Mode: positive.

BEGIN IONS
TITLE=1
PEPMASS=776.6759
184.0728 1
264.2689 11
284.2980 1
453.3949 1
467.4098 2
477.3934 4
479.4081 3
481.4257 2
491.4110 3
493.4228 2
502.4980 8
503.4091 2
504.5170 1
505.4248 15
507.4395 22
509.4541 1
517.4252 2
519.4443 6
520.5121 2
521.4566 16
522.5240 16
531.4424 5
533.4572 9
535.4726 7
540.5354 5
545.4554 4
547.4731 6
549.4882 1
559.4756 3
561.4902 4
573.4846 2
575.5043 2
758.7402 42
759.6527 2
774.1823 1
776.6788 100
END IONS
Composition C48H90NO6+; not identified further. Likely class: Glycerolipids. Eluted at 576 s.

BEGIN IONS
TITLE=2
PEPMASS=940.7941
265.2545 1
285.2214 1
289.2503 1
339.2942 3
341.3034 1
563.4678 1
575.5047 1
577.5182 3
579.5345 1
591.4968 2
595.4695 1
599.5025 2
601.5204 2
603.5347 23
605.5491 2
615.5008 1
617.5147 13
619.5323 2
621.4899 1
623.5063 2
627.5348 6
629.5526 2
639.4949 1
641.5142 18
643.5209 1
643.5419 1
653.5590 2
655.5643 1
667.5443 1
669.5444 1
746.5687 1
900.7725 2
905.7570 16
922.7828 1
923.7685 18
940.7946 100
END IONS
Losses from the precursor: NH3 to 923.7685, H2O + NH3 to 905.7570. Best ion formula, uncertain: C59H106NO7+. Eluted at 578 s.

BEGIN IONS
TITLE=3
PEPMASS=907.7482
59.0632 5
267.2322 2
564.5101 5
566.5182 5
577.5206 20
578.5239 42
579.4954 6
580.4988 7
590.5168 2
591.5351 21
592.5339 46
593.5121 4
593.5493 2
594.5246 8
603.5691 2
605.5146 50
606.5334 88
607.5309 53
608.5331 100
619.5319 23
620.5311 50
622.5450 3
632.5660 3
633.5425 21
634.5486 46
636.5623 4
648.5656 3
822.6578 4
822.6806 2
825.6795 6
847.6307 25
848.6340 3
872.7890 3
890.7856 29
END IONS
Best ion formula, uncertain: C57H99N2O6+. Another ion of the same compound would help confirm this. Eluted at 593 s.

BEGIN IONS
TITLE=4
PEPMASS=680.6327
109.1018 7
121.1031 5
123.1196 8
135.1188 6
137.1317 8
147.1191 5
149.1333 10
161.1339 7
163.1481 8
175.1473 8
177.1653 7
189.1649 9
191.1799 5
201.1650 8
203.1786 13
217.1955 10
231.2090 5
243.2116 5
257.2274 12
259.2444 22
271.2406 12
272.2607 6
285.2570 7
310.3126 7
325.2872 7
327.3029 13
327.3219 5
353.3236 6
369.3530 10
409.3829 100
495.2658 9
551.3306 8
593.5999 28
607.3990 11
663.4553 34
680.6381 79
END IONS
C46H82NO2+; most likely C46H78O2 as [M+NH4]+. No structure assigned. Eluted at 594 s.
Chance of each structure for C46H78O2 [M+NH4]+: lanosteryl palmitoleate, CCCCCCC=CCCCCCCCC(=O)OC1CCC2(C)C3=C(CCC2C1(C)C)C1(C)CCC(C(C)CCC=C(C)C)C1(C)CC3 0.12; C=C(C)C1CCC2(C)CCC3(C)C(CCC4C5(C)CCC(OC(=O)CCCCCCCC=CCCCCCC)C(C)(C)C5CCC43C)C12 (in silico) 0.08; other 0.80

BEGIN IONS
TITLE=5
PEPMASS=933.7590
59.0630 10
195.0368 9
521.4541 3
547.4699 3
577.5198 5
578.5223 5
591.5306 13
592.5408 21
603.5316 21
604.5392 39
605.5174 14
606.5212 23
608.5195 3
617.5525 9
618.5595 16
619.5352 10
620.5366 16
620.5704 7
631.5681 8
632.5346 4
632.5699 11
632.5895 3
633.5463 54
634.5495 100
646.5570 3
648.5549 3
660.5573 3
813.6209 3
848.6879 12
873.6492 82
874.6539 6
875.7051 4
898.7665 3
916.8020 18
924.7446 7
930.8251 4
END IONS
Best ion formula, uncertain: C59H101N2O6+. Another ion of the same compound would help confirm this. Eluted at 596 s.

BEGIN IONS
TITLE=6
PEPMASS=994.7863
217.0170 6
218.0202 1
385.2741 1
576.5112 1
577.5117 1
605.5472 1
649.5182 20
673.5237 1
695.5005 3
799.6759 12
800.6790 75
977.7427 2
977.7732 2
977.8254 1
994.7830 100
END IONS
Composition C65H104NO6+; not identified further. Likely class: Glycerolipids. A better scan would help confirm this. Eluted at 605 s.

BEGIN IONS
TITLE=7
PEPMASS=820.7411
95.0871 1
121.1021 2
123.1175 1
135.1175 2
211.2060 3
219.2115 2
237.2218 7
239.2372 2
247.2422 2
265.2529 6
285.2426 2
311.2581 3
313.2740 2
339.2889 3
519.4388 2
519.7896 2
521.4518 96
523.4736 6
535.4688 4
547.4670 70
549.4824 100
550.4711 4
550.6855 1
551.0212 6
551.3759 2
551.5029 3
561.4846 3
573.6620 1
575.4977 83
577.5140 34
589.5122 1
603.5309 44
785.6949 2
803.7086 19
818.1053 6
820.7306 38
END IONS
Composition C51H98NO6+; not identified further. A better scan would help confirm this. Eluted at 607 s.

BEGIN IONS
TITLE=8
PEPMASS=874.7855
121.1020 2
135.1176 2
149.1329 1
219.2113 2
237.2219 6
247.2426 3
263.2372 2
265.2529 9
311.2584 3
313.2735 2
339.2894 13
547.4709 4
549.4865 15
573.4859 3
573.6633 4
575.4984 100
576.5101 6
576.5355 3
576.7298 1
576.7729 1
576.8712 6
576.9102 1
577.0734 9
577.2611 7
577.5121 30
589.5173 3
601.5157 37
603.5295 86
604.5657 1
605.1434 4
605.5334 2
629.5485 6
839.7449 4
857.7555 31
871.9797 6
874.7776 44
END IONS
Best ion formula, uncertain: C55H104NO6+. Another ion of the same compound would help confirm this. Eluted at 625 s.

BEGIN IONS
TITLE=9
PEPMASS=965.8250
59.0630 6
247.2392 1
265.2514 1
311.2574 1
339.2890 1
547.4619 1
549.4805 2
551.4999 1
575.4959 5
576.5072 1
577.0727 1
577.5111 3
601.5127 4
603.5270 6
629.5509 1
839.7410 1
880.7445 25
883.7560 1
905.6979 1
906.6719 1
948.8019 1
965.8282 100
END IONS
Best ion formula, uncertain: C61H109N2O6+. Another ion of the same compound would help confirm this. Eluted at 626 s.

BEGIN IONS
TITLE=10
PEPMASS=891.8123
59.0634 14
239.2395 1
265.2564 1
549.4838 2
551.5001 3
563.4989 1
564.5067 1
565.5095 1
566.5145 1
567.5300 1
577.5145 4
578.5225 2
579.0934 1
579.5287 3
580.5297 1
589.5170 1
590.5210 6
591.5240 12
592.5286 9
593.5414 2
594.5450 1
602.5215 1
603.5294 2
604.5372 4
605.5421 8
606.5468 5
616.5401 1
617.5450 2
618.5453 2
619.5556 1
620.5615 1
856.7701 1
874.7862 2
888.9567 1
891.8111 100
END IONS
Losses from the precursor: NH3 to 874.7862. Best ion formula, uncertain: C55H107N2O6+. Another ion of the same compound would help confirm this. Eluted at 634 s.

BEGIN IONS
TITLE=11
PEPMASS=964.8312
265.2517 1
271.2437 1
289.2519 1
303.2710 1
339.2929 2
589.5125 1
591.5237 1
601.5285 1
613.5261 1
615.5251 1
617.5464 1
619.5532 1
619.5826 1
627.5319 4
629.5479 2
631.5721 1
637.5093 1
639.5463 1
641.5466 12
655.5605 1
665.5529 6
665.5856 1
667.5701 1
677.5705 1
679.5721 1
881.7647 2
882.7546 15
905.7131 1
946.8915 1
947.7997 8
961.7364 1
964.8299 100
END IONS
Best ion formula, uncertain: C62H110NO6+. Likely class: Glycerolipids. Eluted at 636 s.

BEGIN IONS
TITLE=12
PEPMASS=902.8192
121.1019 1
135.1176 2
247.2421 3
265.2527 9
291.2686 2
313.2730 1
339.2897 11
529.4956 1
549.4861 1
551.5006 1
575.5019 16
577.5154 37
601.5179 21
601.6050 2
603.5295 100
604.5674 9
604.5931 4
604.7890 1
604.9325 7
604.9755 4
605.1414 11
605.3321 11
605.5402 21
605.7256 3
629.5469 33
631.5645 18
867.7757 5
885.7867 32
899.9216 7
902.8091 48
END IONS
Fragments: 631.5645 C41H75O4+, 601.5179 C39H69O4+. Composition C57H108NO6+; not identified further. Eluted at 641 s.

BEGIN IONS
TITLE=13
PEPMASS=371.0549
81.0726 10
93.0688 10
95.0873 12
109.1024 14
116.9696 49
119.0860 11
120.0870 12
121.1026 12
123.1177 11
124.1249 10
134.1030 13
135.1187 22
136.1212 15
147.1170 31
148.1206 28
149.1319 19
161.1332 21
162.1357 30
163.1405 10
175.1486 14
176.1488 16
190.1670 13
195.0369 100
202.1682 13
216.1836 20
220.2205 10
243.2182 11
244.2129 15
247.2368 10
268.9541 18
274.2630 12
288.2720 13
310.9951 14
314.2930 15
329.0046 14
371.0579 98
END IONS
Reads as metal adduct ion. A better scan would help confirm this. Eluted at 657 s.

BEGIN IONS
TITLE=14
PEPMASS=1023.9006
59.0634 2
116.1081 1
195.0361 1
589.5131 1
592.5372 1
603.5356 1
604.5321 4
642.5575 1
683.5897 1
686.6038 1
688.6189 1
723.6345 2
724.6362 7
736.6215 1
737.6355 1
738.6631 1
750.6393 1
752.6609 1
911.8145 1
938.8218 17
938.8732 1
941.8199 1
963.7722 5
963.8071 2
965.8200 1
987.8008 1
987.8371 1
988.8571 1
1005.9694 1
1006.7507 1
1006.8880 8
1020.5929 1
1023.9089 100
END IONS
Best ion formula, uncertain: C65H119N2O6+. Another ion of the same compound would help confirm this. Eluted at 664 s.

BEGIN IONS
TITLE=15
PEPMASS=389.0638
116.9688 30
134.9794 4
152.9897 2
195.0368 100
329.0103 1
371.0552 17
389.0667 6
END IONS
The ion at 195.0368 would be the monomer if this is a proton-bound dimer. Losses from the precursor: H2O to 371.0552. Eluted at 672 s.

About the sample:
Organism: Homo sapiens
This injection: strain: Huh-7; method: positive mode QTOF; material: cultured liver cells
Data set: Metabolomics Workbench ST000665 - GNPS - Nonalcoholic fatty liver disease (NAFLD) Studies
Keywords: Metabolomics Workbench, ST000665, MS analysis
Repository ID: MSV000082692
